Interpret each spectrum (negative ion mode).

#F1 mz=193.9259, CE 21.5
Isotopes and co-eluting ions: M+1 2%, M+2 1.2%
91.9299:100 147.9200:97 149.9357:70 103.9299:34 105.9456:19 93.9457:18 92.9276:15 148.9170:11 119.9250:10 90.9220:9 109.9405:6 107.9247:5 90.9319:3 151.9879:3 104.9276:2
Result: Reads as inorganic or metal-containing ion. Observed at 863 s.

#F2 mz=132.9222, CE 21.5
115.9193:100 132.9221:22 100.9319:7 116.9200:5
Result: Reads as inorganic or metal-containing ion. This scan alone may not settle the call. Observed at 861 s.

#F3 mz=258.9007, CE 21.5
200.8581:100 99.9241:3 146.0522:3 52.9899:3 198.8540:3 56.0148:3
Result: Reads as inorganic or metal-containing ion. This scan alone may not settle the call. Observed at 848 s.

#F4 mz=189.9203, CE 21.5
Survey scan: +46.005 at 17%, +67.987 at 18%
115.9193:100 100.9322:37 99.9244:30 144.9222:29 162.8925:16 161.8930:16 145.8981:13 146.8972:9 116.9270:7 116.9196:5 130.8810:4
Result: Reads as inorganic or metal-containing ion. Observed at 870 s.

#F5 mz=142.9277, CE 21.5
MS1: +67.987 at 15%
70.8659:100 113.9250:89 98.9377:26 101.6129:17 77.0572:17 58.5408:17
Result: Reads as inorganic or metal-containing ion. This scan alone may not settle the call. Observed at 869 s.

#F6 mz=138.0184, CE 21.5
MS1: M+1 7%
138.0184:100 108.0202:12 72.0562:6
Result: Reads as inorganic or metal-containing ion. This scan alone may not settle the call. Observed at 849 s.

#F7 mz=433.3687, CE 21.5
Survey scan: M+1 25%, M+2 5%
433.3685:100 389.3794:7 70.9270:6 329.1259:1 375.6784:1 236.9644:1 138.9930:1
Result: The ion is C28H49O3-. Observed at 863 s.

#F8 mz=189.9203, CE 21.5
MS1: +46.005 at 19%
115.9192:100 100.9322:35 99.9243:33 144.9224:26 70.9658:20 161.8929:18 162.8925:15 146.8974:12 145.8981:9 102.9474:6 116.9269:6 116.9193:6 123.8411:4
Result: Reads as inorganic or metal-containing ion. Observed at 850 s.

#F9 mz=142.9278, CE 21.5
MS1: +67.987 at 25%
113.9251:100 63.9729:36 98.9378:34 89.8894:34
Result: Reads as inorganic or metal-containing ion. Observed at 859 s.

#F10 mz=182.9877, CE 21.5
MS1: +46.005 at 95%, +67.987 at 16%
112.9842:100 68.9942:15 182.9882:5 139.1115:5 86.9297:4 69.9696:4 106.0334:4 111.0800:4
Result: Reads as inorganic or metal-containing ion. This scan alone may not settle the call. Observed at 858 s.

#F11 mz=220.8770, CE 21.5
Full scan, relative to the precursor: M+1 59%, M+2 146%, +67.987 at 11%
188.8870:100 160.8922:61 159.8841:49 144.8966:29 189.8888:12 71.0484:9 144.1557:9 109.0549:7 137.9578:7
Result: Reads as inorganic or metal-containing ion. Observed at 864 s.

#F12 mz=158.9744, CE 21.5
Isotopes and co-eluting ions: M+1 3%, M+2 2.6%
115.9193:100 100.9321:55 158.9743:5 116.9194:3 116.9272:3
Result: Reads as inorganic or metal-containing ion. Observed at 849 s.

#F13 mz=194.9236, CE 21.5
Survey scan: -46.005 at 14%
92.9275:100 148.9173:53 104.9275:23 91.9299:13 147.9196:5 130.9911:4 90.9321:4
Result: Reads as inorganic or metal-containing ion. Observed at 852 s.

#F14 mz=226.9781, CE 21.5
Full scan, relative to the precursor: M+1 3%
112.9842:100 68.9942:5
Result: Reads as inorganic or metal-containing ion. Observed at 864 s.

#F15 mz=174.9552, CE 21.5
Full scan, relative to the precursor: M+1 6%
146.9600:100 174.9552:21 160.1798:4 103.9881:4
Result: Reads as inorganic or metal-containing ion. This scan alone may not settle the call. Observed at 870 s.

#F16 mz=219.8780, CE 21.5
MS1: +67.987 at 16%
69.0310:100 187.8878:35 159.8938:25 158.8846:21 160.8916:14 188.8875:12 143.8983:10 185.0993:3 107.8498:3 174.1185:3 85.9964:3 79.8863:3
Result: Reads as inorganic or metal-containing ion. This scan alone may not settle the call. Observed at 864 s.

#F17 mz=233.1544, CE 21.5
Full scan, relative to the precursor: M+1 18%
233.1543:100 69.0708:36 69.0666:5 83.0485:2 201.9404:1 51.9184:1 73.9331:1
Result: Tentative formulas, best first: C15H21O2-, score 0.41. Observed at 864 s.

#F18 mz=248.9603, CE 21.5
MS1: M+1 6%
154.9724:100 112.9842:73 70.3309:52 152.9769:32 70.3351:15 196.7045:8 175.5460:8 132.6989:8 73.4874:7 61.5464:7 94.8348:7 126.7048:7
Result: Reads as inorganic or metal-containing ion. Observed at 864 s.

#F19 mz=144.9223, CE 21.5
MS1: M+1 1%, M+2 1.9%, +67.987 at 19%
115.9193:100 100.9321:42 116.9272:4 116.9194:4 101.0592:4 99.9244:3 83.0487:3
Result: Reads as inorganic or metal-containing ion. Observed at 863 s.

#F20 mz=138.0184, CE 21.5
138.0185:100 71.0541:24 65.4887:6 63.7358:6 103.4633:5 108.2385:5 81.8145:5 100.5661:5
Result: Reads as inorganic or metal-containing ion. This scan alone may not settle the call. Observed at 860 s.

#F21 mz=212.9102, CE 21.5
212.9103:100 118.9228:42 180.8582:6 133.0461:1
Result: Reads as inorganic or metal-containing ion. This scan alone may not settle the call. Observed at 860 s.

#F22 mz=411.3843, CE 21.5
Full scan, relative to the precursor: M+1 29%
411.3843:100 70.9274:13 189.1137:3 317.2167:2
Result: Best ion formula, uncertain: C26H51O3-. This scan alone may not settle the call. Observed at 860 s.

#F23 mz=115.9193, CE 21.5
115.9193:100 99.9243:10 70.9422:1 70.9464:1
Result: Reads as inorganic or metal-containing ion. This scan alone may not settle the call. Observed at 866 s.

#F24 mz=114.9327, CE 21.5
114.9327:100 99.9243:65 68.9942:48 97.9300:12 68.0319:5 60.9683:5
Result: Reads as inorganic or metal-containing ion. This scan alone may not settle the call. Observed at 863 s.

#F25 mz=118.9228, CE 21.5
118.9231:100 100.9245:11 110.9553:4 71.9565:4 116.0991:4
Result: Reads as inorganic or metal-containing ion. The spectrum may be mixed. Observed at 860 s.

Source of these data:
Sample origin: Solanum lycopersicum
Acquired on: Thermo Q Exactive Plus Orbitrap
Extract: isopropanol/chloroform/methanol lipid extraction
Strain: Moneymaker
Material: roots
Treatment: control (no waterlogging)
Method: C30 reversed phase, negative mode
Sample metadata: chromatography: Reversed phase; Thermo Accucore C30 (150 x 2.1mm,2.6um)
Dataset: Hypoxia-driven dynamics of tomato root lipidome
